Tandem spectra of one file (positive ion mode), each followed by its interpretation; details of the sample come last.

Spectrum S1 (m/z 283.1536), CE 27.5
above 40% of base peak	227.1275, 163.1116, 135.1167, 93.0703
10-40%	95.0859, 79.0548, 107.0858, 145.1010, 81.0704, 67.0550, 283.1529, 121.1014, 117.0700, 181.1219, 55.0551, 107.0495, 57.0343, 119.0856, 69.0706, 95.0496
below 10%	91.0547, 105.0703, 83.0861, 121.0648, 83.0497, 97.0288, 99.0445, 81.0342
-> Likely formula C15H22O5 ([M+H]+, ion C15H23O5+).
Peaks:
  283.1529 = precursor
  227.1275 = C12H19O4+ (C3H4O lost)
  181.1219 = C11H17O2+ (C4H6O3 lost)
  163.1116 = C11H15O+ (C4H8O4 lost)
  145.1010 = C11H13+ (C4H10O5 lost)
  135.1167 = C10H15+ (C5H8O5 lost)
  121.1014 = C9H13+ (C6H10O5 lost)
  121.0648 = C8H9O+ (C7H14O4 lost)
  119.0856 = C9H11+ (C6H12O5 lost)
  117.0700 = C9H9+ (C6H14O5 lost)
  107.0858 = C8H11+ (C7H12O5 lost)
  107.0495 = C7H7O+ (C8H16O4 lost)
  105.0703 = C8H9+ (C7H14O5 lost)
  99.0445 = C5H7O2+ (C10H16O3 lost)
  97.0288 = C5H5O2+ (C10H18O3 lost)
  95.0859 = C7H11+ (C8H12O5 lost)
  95.0496 = C6H7O+ (C9H16O4 lost)
  93.0703 = C7H9+ (C8H14O5 lost)
  91.0547 = C7H7+ (C8H16O5 lost)
  83.0861 = C6H11+
  83.0497 = C5H7O+
  81.0704 = C6H9+
  81.0342 = C5H5O+
  79.0548 = C6H7+
  69.0706 = C5H9+
  67.0550 = C5H7+
  57.0343 = C3H5O+
  55.0551 = C4H7+

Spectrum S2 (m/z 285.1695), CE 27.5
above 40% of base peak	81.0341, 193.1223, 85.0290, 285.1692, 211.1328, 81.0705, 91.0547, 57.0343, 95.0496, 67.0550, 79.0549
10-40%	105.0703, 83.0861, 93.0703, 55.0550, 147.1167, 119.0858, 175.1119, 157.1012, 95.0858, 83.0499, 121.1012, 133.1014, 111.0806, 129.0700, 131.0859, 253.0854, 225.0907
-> Likely formula C15H24O5 ([M+H]+, ion C15H25O5+).
Peaks:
  285.1692 = precursor
  211.1328 = C12H19O3+ (C3H6O2 lost)
  193.1223 = C12H17O2+ (C3H8O3 lost)
  175.1119 = C12H15O+ (C3H10O4 lost)
  157.1012 = C12H13+ (C3H12O5 lost)
  147.1167 = C11H15+ (C4H10O5 lost)
  133.1014 = C10H13+ (C5H12O5 lost)
  131.0859 = C10H11+ (C5H14O5 lost)
  129.0700 = C10H9+ (C5H16O5 lost)
  121.1012 = C9H13+ (C6H12O5 lost)
  119.0858 = C9H11+ (C6H14O5 lost)
  111.0806 = C7H11O+ (C8H14O4 lost)
  105.0703 = C8H9+ (C7H16O5 lost)
  95.0858 = C7H11+ (C8H14O5 lost)
  95.0496 = C6H7O+ (C9H18O4 lost)
  93.0703 = C7H9+ (C8H16O5 lost)
  91.0547 = C7H7+ (C8H18O5 lost)
  85.0290 = C4H5O2+
  83.0861 = C6H11+
  83.0499 = C5H7O+
  81.0705 = C6H9+
  81.0341 = C5H5O+
  79.0549 = C6H7+
  67.0550 = C5H7+
  57.0343 = C3H5O+
  55.0550 = C4H7+
Structure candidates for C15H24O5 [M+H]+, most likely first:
  O=C(CCCCCCCc1ccco1)OCC(O)CO (in silico) (11%)
  CCC=CCC1C(=O)CCC1CC(=O)OCC(O)CO (10%)
  something else (79%)

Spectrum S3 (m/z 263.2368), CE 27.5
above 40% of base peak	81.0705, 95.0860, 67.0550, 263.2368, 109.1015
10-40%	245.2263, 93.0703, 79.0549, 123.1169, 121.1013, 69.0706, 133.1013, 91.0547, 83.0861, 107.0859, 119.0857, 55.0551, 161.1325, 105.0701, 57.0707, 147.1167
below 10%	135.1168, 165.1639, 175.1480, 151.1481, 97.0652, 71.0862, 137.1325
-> Ion formula C18H31O+; adduct and structure open. Class: Fatty Acyls.
Peaks:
  263.2368 = precursor
  245.2263 = C18H29+ (H2O lost)
  175.1480 = C13H19+ (C5H12O lost)
  165.1639 = C12H21+ (C6H10O lost)
  161.1325 = C12H17+ (C6H14O lost)
  151.1481 = C11H19+ (C7H12O lost)
  147.1167 = C11H15+ (C7H16O lost)
  137.1325 = C10H17+ (C8H14O lost)
  135.1168 = C10H15+ (C8H16O lost)
  133.1013 = C10H13+ (C8H18O lost)
  123.1169 = C9H15+ (C9H16O lost)
  121.1013 = C9H13+ (C9H18O lost)
  119.0857 = C9H11+ (C9H20O lost)
  109.1015 = C8H13+ (C10H18O lost)
  107.0859 = C8H11+ (C10H20O lost)
  105.0701 = C8H9+ (C10H22O lost)
  97.0652 = C6H9O+ (C12H22 lost)
  95.0860 = C7H11+ (C11H20O lost)
  93.0703 = C7H9+ (C11H22O lost)
  91.0547 = C7H7+ (C11H24O lost)
  83.0861 = C6H11+ (C12H20O lost)
  81.0705 = C6H9+ (C12H22O lost)
  79.0549 = C6H7+ (C12H24O lost)
  71.0862 = C5H11+ (C13H20O lost)
  69.0706 = C5H9+ (C13H22O lost)
  67.0550 = C5H7+ (C13H24O lost)
  57.0707 = C4H9+
  55.0551 = C4H7+

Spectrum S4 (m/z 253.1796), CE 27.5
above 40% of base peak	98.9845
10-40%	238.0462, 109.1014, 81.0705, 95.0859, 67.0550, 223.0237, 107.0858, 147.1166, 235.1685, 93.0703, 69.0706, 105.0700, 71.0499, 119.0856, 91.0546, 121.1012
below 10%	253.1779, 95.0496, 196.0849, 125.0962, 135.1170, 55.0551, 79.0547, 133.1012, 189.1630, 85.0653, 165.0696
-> Ion formula C15H25O3+; adduct and structure open.
Peaks:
  253.1779 = precursor
  235.1685 = C15H23O2+ (H2O lost)
  189.1630 = C14H21+ (CH2O2 + H2O lost)
  147.1166 = C11H15+ (C4H10O3 lost)
  135.1170 = C10H15+ (C5H10O3 lost)
  133.1012 = C10H13+ (C5H12O3 lost)
  125.0962 = C8H13O+ (C7H12O2 lost)
  121.1012 = C9H13+ (C6H12O3 lost)
  119.0856 = C9H11+ (C6H14O3 lost)
  109.1014 = C8H13+ (C7H12O3 lost)
  107.0858 = C8H11+ (C7H14O3 lost)
  105.0700 = C8H9+ (C7H16O3 lost)
  95.0859 = C7H11+ (C8H14O3 lost)
  95.0496 = C6H7O+ (C9H18O2 lost)
  93.0703 = C7H9+ (C8H16O3 lost)
  91.0546 = C7H7+ (C8H18O3 lost)
  85.0653 = C5H9O+ (C10H16O2 lost)
  81.0705 = C6H9+ (C9H16O3 lost)
  79.0547 = C6H7+ (C9H18O3 lost)
  71.0499 = C4H7O+ (C11H18O2 lost)
  69.0706 = C5H9+ (C10H16O3 lost)
  67.0550 = C5H7+ (C10H18O3 lost)
  55.0551 = C4H7+ (C11H18O3 lost)

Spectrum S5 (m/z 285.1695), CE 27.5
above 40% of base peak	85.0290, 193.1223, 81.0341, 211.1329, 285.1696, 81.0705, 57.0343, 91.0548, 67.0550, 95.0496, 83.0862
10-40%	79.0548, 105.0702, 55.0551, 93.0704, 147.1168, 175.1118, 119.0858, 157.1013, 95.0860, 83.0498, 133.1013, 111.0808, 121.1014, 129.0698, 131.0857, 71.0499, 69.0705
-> Likely formula C15H24O5 ([M+H]+, ion C15H25O5+). Class: Fatty Acyls.
Peaks:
  285.1696 = precursor
  211.1329 = C12H19O3+ (C3H6O2 lost)
  193.1223 = C12H17O2+ (C3H8O3 lost)
  175.1118 = C12H15O+ (C3H10O4 lost)
  157.1013 = C12H13+ (C3H12O5 lost)
  147.1168 = C11H15+ (C4H10O5 lost)
  133.1013 = C10H13+ (C5H12O5 lost)
  131.0857 = C10H11+ (C5H14O5 lost)
  129.0698 = C10H9+ (C5H16O5 lost)
  121.1014 = C9H13+ (C6H12O5 lost)
  119.0858 = C9H11+ (C6H14O5 lost)
  111.0808 = C7H11O+ (C8H14O4 lost)
  105.0702 = C8H9+ (C7H16O5 lost)
  95.0860 = C7H11+ (C8H14O5 lost)
  95.0496 = C6H7O+ (C9H18O4 lost)
  93.0704 = C7H9+ (C8H16O5 lost)
  91.0548 = C7H7+ (C8H18O5 lost)
  85.0290 = C4H5O2+
  83.0862 = C6H11+
  83.0498 = C5H7O+
  81.0705 = C6H9+
  81.0341 = C5H5O+
  79.0548 = C6H7+
  71.0499 = C4H7O+
  69.0705 = C5H9+
  67.0550 = C5H7+
  57.0343 = C3H5O+
  55.0551 = C4H7+
Structure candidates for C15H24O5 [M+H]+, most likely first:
  O=C(CCCCCCCc1ccco1)OCC(O)CO (in silico) (11%)
  CCC=CCC1C(=O)CCC1CC(=O)OCC(O)CO (10%)
  something else (79%)

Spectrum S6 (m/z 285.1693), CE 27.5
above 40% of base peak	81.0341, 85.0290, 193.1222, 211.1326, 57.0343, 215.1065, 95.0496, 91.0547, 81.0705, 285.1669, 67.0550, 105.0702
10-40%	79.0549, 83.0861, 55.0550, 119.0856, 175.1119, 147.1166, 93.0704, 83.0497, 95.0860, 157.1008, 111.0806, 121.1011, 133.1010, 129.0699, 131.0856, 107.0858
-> Likely formula C15H24O5 ([M+H]+, ion C15H25O5+).
Peaks:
  285.1669 = precursor
  215.1065 = C14H15O2+ (CH10O3 lost)
  211.1326 = C12H19O3+ (C3H6O2 lost)
  193.1222 = C12H17O2+ (C3H8O3 lost)
  175.1119 = C12H15O+ (C3H10O4 lost)
  157.1008 = C12H13+ (C3H12O5 lost)
  147.1166 = C11H15+ (C4H10O5 lost)
  133.1010 = C10H13+ (C5H12O5 lost)
  131.0856 = C10H11+ (C5H14O5 lost)
  129.0699 = C10H9+ (C5H16O5 lost)
  121.1011 = C9H13+ (C6H12O5 lost)
  119.0856 = C9H11+ (C6H14O5 lost)
  111.0806 = C7H11O+ (C8H14O4 lost)
  107.0858 = C8H11+ (C7H14O5 lost)
  105.0702 = C8H9+ (C7H16O5 lost)
  95.0860 = C7H11+ (C8H14O5 lost)
  95.0496 = C6H7O+ (C9H18O4 lost)
  93.0704 = C7H9+ (C8H16O5 lost)
  91.0547 = C7H7+ (C8H18O5 lost)
  85.0290 = C4H5O2+
  83.0861 = C6H11+
  83.0497 = C5H7O+
  81.0705 = C6H9+
  81.0341 = C5H5O+
  79.0549 = C6H7+
  67.0550 = C5H7+
  57.0343 = C3H5O+
  55.0550 = C4H7+
Structure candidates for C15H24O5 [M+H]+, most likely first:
  O=C(CCCCCCCc1ccco1)OCC(O)CO (in silico) (11%)
  CCC=CCC1C(=O)CCC1CC(=O)OCC(O)CO (10%)
  something else (79%)

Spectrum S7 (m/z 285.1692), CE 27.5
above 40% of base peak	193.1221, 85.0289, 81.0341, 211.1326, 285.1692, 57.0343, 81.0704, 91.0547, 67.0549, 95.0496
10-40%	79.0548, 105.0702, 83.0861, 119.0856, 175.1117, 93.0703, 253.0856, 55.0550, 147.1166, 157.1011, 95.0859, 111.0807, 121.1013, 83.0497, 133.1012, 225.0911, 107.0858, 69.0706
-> Likely formula C15H24O5 ([M+H]+, ion C15H25O5+).
Peaks:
  285.1692 = precursor
  211.1326 = C12H19O3+ (C3H6O2 lost)
  193.1221 = C12H17O2+ (C3H8O3 lost)
  175.1117 = C12H15O+ (C3H10O4 lost)
  157.1011 = C12H13+ (C3H12O5 lost)
  147.1166 = C11H15+ (C4H10O5 lost)
  133.1012 = C10H13+ (C5H12O5 lost)
  121.1013 = C9H13+ (C6H12O5 lost)
  119.0856 = C9H11+ (C6H14O5 lost)
  111.0807 = C7H11O+ (C8H14O4 lost)
  107.0858 = C8H11+ (C7H14O5 lost)
  105.0702 = C8H9+ (C7H16O5 lost)
  95.0859 = C7H11+ (C8H14O5 lost)
  95.0496 = C6H7O+ (C9H18O4 lost)
  93.0703 = C7H9+ (C8H16O5 lost)
  91.0547 = C7H7+ (C8H18O5 lost)
  85.0289 = C4H5O2+
  83.0861 = C6H11+
  83.0497 = C5H7O+
  81.0704 = C6H9+
  81.0341 = C5H5O+
  79.0548 = C6H7+
  69.0706 = C5H9+
  67.0549 = C5H7+
  57.0343 = C3H5O+
  55.0550 = C4H7+
Structure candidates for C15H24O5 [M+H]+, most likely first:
  O=C(CCCCCCCc1ccco1)OCC(O)CO (in silico) (11%)
  CCC=CCC1C(=O)CCC1CC(=O)OCC(O)CO (10%)
  something else (79%)

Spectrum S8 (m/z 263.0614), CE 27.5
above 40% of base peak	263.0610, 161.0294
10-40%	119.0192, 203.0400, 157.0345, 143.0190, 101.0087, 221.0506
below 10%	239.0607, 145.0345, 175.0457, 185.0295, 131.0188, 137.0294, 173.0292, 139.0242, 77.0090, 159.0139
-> Neutral losses: C2H2O to 221.0506, C2H4O2 to 203.0400, C6H10O5 to 101.0087.

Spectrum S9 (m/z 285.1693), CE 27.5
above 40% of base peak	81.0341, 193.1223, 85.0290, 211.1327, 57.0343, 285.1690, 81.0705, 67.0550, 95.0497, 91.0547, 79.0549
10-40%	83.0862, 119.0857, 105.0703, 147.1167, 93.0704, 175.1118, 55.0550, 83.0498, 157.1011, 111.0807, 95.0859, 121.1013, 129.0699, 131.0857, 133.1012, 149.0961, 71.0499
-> Likely formula C15H24O5 ([M+H]+, ion C15H25O5+).
Peaks:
  285.1690 = precursor
  211.1327 = C12H19O3+ (C3H6O2 lost)
  193.1223 = C12H17O2+ (C3H8O3 lost)
  175.1118 = C12H15O+ (C3H10O4 lost)
  157.1011 = C12H13+ (C3H12O5 lost)
  149.0961 = C10H13O+ (C5H12O4 lost)
  147.1167 = C11H15+ (C4H10O5 lost)
  133.1012 = C10H13+ (C5H12O5 lost)
  131.0857 = C10H11+ (C5H14O5 lost)
  129.0699 = C10H9+ (C5H16O5 lost)
  121.1013 = C9H13+ (C6H12O5 lost)
  119.0857 = C9H11+ (C6H14O5 lost)
  111.0807 = C7H11O+ (C8H14O4 lost)
  105.0703 = C8H9+ (C7H16O5 lost)
  95.0859 = C7H11+ (C8H14O5 lost)
  95.0497 = C6H7O+ (C9H18O4 lost)
  93.0704 = C7H9+ (C8H16O5 lost)
  91.0547 = C7H7+ (C8H18O5 lost)
  85.0290 = C4H5O2+
  83.0862 = C6H11+
  83.0498 = C5H7O+
  81.0705 = C6H9+
  81.0341 = C5H5O+
  79.0549 = C6H7+
  71.0499 = C4H7O+
  67.0550 = C5H7+
  57.0343 = C3H5O+
  55.0550 = C4H7+
Structure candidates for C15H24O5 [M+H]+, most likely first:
  O=C(CCCCCCCc1ccco1)OCC(O)CO (in silico) (11%)
  CCC=CCC1C(=O)CCC1CC(=O)OCC(O)CO (10%)
  something else (79%)

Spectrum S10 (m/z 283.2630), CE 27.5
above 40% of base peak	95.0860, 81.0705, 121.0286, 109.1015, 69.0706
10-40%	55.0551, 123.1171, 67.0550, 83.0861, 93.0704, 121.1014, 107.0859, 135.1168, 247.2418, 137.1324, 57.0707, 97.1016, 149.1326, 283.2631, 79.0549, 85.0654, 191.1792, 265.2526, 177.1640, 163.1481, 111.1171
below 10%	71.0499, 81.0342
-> Likely formula C18H34O2 ([M+H]+, ion C18H35O2+).
Peaks:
  283.2631 = precursor
  265.2526 = C18H33O+ (H2O lost)
  247.2418 = C18H31+ (2 H2O lost)
  149.1326 = C11H17+ (C7H18O2 lost)
  137.1324 = C10H17+ (C8H18O2 lost)
  135.1168 = C10H15+ (C8H20O2 lost)
  123.1171 = C9H15+ (C9H20O2 lost)
  121.1014 = C9H13+ (C9H22O2 lost)
  111.1171 = C8H15+ (C10H20O2 lost)
  109.1015 = C8H13+ (C10H22O2 lost)
  107.0859 = C8H11+ (C10H24O2 lost)
  97.1016 = C7H13+ (C11H22O2 lost)
  95.0860 = C7H11+ (C11H24O2 lost)
  93.0704 = C7H9+ (C11H26O2 lost)
  85.0654 = C5H9O+ (C13H26O lost)
  83.0861 = C6H11+
  81.0705 = C6H9+
  81.0342 = C5H5O+
  79.0549 = C6H7+
  71.0499 = C4H7O+
  69.0706 = C5H9+
  67.0550 = C5H7+
  57.0707 = C4H9+
  55.0551 = C4H7+

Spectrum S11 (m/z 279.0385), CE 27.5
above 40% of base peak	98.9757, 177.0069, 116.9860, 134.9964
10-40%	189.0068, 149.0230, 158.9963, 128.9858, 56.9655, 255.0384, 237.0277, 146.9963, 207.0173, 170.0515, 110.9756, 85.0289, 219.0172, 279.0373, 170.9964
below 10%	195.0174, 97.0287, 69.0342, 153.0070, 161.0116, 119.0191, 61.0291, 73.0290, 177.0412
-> Probably not a sample metabolite as such: calcium adduct ion, CaC8H15O8+.

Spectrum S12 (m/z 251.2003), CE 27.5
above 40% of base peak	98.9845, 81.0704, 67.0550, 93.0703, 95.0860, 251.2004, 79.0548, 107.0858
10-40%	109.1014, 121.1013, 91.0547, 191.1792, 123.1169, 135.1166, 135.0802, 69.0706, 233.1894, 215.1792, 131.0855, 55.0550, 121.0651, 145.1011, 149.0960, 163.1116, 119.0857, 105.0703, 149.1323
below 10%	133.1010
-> Ion formula C16H27O2+; adduct and structure open.
Peaks:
  251.2004 = precursor
  233.1894 = C16H25O+ (H2O lost)
  215.1792 = C16H23+ (2 H2O lost)
  191.1792 = C14H23+ (C2H4O2 lost)
  163.1116 = C11H15O+ (C5H12O lost)
  149.1323 = C11H17+ (C5H10O2 lost)
  149.0960 = C10H13O+ (C6H14O lost)
  135.1166 = C10H15+ (C6H12O2 lost)
  135.0802 = C9H11O+ (C7H16O lost)
  133.1010 = C10H13+ (C6H14O2 lost)
  131.0855 = C10H11+ (C6H16O2 lost)
  123.1169 = C9H15+ (C7H12O2 lost)
  121.1013 = C9H13+ (C7H14O2 lost)
  121.0651 = C8H9O+ (C8H18O lost)
  119.0857 = C9H11+ (C7H16O2 lost)
  109.1014 = C8H13+ (C8H14O2 lost)
  107.0858 = C8H11+ (C8H16O2 lost)
  105.0703 = C8H9+ (C8H18O2 lost)
  95.0860 = C7H11+ (C9H16O2 lost)
  93.0703 = C7H9+ (C9H18O2 lost)
  91.0547 = C7H7+ (C9H20O2 lost)
  81.0704 = C6H9+ (C10H18O2 lost)
  79.0548 = C6H7+ (C10H20O2 lost)
  69.0706 = C5H9+ (C11H18O2 lost)
  67.0550 = C5H7+ (C11H20O2 lost)
  55.0550 = C4H7+ (C12H20O2 lost)

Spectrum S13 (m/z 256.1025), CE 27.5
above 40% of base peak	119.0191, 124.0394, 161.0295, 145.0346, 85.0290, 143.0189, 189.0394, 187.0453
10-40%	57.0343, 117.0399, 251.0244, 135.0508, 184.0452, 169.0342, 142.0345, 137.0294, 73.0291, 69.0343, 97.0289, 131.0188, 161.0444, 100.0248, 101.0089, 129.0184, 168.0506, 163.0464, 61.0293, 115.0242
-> Fragments with one fitting formula: 97.0289 C5H5O2+, 85.0290 C4H5O2+.

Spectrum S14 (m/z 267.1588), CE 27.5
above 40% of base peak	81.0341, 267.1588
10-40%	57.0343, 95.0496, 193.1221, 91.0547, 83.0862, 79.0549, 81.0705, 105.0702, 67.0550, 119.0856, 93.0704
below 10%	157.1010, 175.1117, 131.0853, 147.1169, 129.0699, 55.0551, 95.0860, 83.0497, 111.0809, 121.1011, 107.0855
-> Likely formula C15H22O4 ([M+H]+, ion C15H23O4+).
Peaks:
  267.1588 = precursor
  193.1221 = C12H17O2+ (C3H6O2 lost)
  175.1117 = C12H15O+ (C3H8O3 lost)
  157.1010 = C12H13+ (C3H10O4 lost)
  147.1169 = C11H15+ (C4H8O4 lost)
  131.0853 = C10H11+ (C5H12O4 lost)
  129.0699 = C10H9+ (C5H14O4 lost)
  121.1011 = C9H13+ (C6H10O4 lost)
  119.0856 = C9H11+ (C6H12O4 lost)
  111.0809 = C7H11O+ (C8H12O3 lost)
  107.0855 = C8H11+ (C7H12O4 lost)
  105.0702 = C8H9+ (C7H14O4 lost)
  95.0860 = C7H11+ (C8H12O4 lost)
  95.0496 = C6H7O+ (C9H16O3 lost)
  93.0704 = C7H9+ (C8H14O4 lost)
  91.0547 = C7H7+ (C8H16O4 lost)
  83.0862 = C6H11+ (C9H12O4 lost)
  83.0497 = C5H7O+ (C10H16O3 lost)
  81.0705 = C6H9+ (C9H14O4 lost)
  81.0341 = C5H5O+ (C10H18O3 lost)
  79.0549 = C6H7+ (C9H16O4 lost)
  67.0550 = C5H7+
  57.0343 = C3H5O+
  55.0551 = C4H7+
Structure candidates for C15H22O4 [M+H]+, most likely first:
  O=C(CCCCCCCc1ccco1)OCC1CO1 (in silico) (14%)
  something else (86%)

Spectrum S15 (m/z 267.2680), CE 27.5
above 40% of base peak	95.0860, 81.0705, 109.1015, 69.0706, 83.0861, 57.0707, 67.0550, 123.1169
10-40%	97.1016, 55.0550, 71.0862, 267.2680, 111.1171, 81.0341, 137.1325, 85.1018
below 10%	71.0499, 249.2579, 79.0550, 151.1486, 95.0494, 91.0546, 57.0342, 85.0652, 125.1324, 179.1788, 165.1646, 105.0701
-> Tentatively the lipid FOH 18:2 (C18H34O, [M+H]+).
Peaks:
  267.2680 = precursor
  249.2579 = C18H33+ (H2O lost)
  179.1788 = C13H23+ (C5H12O lost)
  165.1646 = C12H21+ (C6H14O lost)
  151.1486 = C11H19+ (C7H16O lost)
  137.1325 = C10H17+ (C8H18O lost)
  125.1324 = C9H17+ (C9H18O lost)
  123.1169 = C9H15+ (C9H20O lost)
  111.1171 = C8H15+ (C10H20O lost)
  109.1015 = C8H13+ (C10H22O lost)
  97.1016 = C7H13+ (C11H22O lost)
  95.0860 = C7H11+ (C11H24O lost)
  85.1018 = C6H13+ (C12H22O lost)
  85.0652 = C5H9O+ (C13H26 lost)
  83.0861 = C6H11+ (C12H24O lost)
  81.0705 = C6H9+ (C12H26O lost)
  79.0550 = C6H7+ (C12H28O lost)
  71.0862 = C5H11+ (C13H24O lost)
  71.0499 = C4H7O+ (C14H28 lost)
  69.0706 = C5H9+ (C13H26O lost)
  67.0550 = C5H7+
  57.0707 = C4H9+
  57.0342 = C3H5O+
  55.0550 = C4H7+

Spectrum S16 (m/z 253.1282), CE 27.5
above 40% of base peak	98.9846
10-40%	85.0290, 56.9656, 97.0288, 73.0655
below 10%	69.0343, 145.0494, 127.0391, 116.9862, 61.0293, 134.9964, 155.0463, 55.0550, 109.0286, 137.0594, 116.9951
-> Likely formula C10H20O7 ([M+H]+, ion C10H21O7+). Some main peaks are unassigned, so the spectrum may be mixed.

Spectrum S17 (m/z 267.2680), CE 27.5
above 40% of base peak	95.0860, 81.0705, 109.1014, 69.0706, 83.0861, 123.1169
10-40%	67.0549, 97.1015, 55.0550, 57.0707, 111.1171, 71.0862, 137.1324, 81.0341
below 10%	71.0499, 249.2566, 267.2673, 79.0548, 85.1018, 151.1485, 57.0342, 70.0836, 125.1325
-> Tentatively the lipid FOH 18:2 (C18H34O, [M+H]+).
Peaks:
  267.2673 = precursor
  151.1485 = C11H19+ (C7H16O lost)
  137.1324 = C10H17+ (C8H18O lost)
  125.1325 = C9H17+ (C9H18O lost)
  123.1169 = C9H15+ (C9H20O lost)
  111.1171 = C8H15+ (C10H20O lost)
  109.1014 = C8H13+ (C10H22O lost)
  97.1015 = C7H13+ (C11H22O lost)
  95.0860 = C7H11+ (C11H24O lost)
  85.1018 = C6H13+ (C12H22O lost)
  83.0861 = C6H11+ (C12H24O lost)
  81.0705 = C6H9+ (C12H26O lost)
  79.0548 = C6H7+ (C12H28O lost)
  71.0862 = C5H11+ (C13H24O lost)
  71.0499 = C4H7O+ (C14H28 lost)
  69.0706 = C5H9+ (C13H26O lost)
  67.0549 = C5H7+
  57.0707 = C4H9+
  57.0342 = C3H5O+
  55.0550 = C4H7+

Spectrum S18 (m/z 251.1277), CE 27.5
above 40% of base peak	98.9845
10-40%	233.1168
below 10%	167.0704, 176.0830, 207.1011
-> Ion formula C14H19O4+; adduct and structure open. Some main peaks are unassigned, so the spectrum may be mixed.

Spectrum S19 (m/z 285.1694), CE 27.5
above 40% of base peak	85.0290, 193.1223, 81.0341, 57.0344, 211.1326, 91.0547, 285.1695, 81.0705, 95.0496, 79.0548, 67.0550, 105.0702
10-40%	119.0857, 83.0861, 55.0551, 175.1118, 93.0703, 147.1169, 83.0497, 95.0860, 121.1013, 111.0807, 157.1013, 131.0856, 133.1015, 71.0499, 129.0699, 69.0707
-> Likely formula C15H24O5 ([M+H]+, ion C15H25O5+).
Peaks:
  285.1695 = precursor
  211.1326 = C12H19O3+ (C3H6O2 lost)
  193.1223 = C12H17O2+ (C3H8O3 lost)
  175.1118 = C12H15O+ (C3H10O4 lost)
  157.1013 = C12H13+ (C3H12O5 lost)
  147.1169 = C11H15+ (C4H10O5 lost)
  133.1015 = C10H13+ (C5H12O5 lost)
  131.0856 = C10H11+ (C5H14O5 lost)
  129.0699 = C10H9+ (C5H16O5 lost)
  121.1013 = C9H13+ (C6H12O5 lost)
  119.0857 = C9H11+ (C6H14O5 lost)
  111.0807 = C7H11O+ (C8H14O4 lost)
  105.0702 = C8H9+ (C7H16O5 lost)
  95.0860 = C7H11+ (C8H14O5 lost)
  95.0496 = C6H7O+ (C9H18O4 lost)
  93.0703 = C7H9+ (C8H16O5 lost)
  91.0547 = C7H7+ (C8H18O5 lost)
  85.0290 = C4H5O2+
  83.0861 = C6H11+
  83.0497 = C5H7O+
  81.0705 = C6H9+
  81.0341 = C5H5O+
  79.0548 = C6H7+
  71.0499 = C4H7O+
  69.0707 = C5H9+
  67.0550 = C5H7+
  57.0344 = C3H5O+
  55.0551 = C4H7+
Structure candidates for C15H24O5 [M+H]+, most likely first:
  O=C(CCCCCCCc1ccco1)OCC(O)CO (in silico) (11%)
  CCC=CCC1C(=O)CCC1CC(=O)OCC(O)CO (10%)
  something else (79%)

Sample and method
Species named by the depositors: Cinnamomum camphora
Mass spectrometer: Q Exactive
Dataset: Reference metabolome of Cinnamomum camphora, several tissues, redundant spectra removed
